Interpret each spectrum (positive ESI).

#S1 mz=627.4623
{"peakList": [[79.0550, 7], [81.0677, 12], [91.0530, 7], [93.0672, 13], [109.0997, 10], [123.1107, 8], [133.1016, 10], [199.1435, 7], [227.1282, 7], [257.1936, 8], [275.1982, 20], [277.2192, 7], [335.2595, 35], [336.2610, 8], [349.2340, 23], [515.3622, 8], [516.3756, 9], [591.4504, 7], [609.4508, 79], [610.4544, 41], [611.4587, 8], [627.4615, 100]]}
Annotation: Best ion formula, uncertain: C39H63O6+. A better scan would help confirm this. RT 10.9 min.

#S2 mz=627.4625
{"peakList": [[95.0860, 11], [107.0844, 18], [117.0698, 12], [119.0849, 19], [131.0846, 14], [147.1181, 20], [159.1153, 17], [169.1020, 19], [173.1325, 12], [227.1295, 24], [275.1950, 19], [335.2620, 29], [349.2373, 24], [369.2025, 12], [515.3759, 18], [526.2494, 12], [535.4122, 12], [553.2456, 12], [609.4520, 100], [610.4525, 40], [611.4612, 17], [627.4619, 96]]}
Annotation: Best ion formula, uncertain: C39H63O6+. A better scan would help confirm this. RT 10.9 min.

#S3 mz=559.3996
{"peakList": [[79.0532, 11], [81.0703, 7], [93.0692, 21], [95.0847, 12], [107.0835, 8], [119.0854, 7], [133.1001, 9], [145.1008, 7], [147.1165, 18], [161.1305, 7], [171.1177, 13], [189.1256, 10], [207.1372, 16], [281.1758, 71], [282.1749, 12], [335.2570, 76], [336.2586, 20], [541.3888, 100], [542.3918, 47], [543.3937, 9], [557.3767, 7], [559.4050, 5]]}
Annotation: Best ion formula, uncertain: C34H55O6+. Estimated probability 0.77. RT 10.8 min.
Fragment ions: 541.3888 C34H53O5+ (H2O lost); 335.2570 C21H35O3+; 207.1372 C13H19O2+; 147.1165 C11H15+; 145.1008 C11H13+; 133.1001 C10H13+; 119.0854 C9H11+; 95.0847 C7H11+; 93.0692 C7H9+; 81.0703 C6H9+; 79.0532 C6H7+

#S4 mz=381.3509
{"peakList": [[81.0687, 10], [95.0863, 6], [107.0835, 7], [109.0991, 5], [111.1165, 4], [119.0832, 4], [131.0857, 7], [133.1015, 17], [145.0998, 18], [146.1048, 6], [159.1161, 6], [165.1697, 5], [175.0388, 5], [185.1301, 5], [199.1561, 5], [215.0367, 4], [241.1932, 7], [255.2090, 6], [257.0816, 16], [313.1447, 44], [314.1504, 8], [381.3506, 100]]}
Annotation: Best ion formula, uncertain: C28H45+. A better scan would help confirm this. RT 10.8 min.

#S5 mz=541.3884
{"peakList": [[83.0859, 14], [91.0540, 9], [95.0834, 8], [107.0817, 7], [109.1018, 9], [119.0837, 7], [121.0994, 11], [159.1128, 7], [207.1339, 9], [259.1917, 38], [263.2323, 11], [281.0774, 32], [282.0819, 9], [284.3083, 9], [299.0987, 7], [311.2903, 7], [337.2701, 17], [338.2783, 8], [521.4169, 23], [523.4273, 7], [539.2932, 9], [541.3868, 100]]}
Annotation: Best ion formula, uncertain: C34H53O5+. A better scan would help confirm this. RT 10.8 min.

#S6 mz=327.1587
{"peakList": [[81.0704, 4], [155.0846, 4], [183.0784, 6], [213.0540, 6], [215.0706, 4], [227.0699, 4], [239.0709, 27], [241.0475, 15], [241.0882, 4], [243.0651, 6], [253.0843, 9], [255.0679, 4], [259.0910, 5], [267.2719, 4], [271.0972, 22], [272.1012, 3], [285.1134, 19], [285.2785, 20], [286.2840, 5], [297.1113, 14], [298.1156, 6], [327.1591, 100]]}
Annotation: Best ion formula, uncertain: C20H23O4+. A better scan would help confirm this. RT 10.9 min.

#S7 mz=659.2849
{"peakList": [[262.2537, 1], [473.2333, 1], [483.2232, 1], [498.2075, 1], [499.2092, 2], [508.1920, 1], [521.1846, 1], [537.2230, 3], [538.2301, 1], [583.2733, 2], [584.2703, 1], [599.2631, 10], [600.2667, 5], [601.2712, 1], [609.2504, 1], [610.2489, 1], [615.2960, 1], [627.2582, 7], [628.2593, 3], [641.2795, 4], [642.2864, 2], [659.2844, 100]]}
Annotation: Best ion formula, uncertain: C39H39N4O6+. Class: Tetrapyrroles and derivatives. Estimated probability 0.60. RT 10.8 min.
Fragment ions: 659.2844 C39H39N4O6+ precursor; 627.2582 C38H35N4O5+ (CH4O lost); 615.2960 C38H39N4O4+ (CO2 lost); 599.2631 C37H35N4O4+ (C2H4O2 lost); 538.2301 C32H32N3O5+; 498.2075 C37H26N2+•; 483.2232 C25H31N4O6+
Chance of each structure for C39H38N4O6 [M+H]+: C=CC1=C(C)C(C(c2ccccc2)=c2[nH]c(=Cc3[nH]c(C=C4NC(=O)C(C=C)=C4C)c(CCC(=O)O)c3C)c(C)c2CCC(=O)O)=NC1=O, p=38%; C=CC1=C(C)C(=Cc2[nH]c(C=c3[nH]c(=C(C4=NC(=O)C(C)=C4C=C)c4ccccc4)c(C)c3CCC(=O)O)c(CCC(=O)O)c2C)NC1=O, p=5%; something else, p=57%

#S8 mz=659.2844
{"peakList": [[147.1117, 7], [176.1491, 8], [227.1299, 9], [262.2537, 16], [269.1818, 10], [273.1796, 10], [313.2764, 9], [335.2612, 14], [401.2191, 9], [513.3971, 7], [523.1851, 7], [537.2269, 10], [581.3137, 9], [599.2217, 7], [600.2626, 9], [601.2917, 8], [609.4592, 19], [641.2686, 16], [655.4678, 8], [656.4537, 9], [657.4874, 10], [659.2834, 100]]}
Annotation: Best ion formula, uncertain: C36H44NaO10+. A better scan would help confirm this. RT 10.9 min.

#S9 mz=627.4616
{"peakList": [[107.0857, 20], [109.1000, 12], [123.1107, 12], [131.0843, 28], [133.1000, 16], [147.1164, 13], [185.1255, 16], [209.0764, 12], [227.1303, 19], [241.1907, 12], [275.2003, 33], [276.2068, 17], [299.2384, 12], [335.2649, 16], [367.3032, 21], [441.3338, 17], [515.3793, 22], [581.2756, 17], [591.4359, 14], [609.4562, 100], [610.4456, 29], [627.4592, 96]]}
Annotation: Best ion formula, uncertain: C39H63O6+. RT 10.7 min.

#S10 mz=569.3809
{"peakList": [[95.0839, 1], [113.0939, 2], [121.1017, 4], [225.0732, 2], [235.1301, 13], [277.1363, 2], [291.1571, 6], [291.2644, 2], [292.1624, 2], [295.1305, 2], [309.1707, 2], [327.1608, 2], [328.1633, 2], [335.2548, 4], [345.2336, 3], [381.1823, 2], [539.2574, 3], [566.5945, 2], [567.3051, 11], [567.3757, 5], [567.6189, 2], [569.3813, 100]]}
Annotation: Ion formula C33H54NaO6+; adduct and structure open. This ion alone may not settle the call. RT 10.7 min.

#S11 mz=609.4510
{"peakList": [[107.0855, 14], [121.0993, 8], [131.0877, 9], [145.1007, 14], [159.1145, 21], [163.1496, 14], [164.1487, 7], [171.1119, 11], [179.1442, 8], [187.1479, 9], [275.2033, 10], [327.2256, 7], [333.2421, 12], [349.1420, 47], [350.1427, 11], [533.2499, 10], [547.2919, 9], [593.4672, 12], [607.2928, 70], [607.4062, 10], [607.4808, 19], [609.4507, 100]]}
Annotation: Best ion formula, uncertain: C39H61O5+. A better scan would help confirm this. Some main peaks are unassigned, so the spectrum may be mixed. RT 10.9 min.

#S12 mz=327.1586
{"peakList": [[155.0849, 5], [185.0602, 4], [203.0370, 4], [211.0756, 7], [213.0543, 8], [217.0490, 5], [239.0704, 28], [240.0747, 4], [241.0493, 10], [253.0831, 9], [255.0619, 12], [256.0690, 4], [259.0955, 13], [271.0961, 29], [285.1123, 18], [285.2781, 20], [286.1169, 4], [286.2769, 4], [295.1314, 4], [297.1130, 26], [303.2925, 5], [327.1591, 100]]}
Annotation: Ion C20H23O4+, likely [M+H]+ of C20H22O4; structure open. RT 10.9 min.

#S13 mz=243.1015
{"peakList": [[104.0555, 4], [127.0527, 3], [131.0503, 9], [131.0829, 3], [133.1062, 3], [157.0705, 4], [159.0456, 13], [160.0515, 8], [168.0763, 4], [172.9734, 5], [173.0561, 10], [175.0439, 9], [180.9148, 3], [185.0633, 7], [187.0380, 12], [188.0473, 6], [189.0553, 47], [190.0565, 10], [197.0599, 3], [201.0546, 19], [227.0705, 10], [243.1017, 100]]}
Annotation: Ion formula C15H15O3+; adduct and structure open. RT 10.7 min.

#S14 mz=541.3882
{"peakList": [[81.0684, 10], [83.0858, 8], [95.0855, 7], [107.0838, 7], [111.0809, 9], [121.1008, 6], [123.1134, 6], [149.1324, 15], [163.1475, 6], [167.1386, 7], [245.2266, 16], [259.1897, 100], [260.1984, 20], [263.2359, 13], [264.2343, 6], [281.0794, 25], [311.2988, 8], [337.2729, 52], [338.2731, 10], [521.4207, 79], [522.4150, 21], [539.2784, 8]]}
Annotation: Best ion formula, uncertain: C34H53O5+. A better scan would help confirm this. RT 10.8 min.

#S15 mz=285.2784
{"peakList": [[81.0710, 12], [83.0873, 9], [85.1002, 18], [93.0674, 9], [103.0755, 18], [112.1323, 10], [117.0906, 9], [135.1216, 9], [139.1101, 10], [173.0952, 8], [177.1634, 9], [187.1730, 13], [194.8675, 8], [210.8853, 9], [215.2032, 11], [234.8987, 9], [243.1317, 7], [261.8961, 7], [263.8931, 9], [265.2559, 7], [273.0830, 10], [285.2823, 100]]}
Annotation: Fragments with one fitting formula: 117.0906 C6H13O2+, 103.0755 C5H11O2+. RT 10.9 min.

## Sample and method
Organism or sample type: Citrus sinensis
Mass spectrometer: maXis 4G
Preparation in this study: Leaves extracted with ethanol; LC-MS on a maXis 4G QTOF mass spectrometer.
Method: maXis 4G LC-MS
Material: leaf
Extract: ethanol
Study: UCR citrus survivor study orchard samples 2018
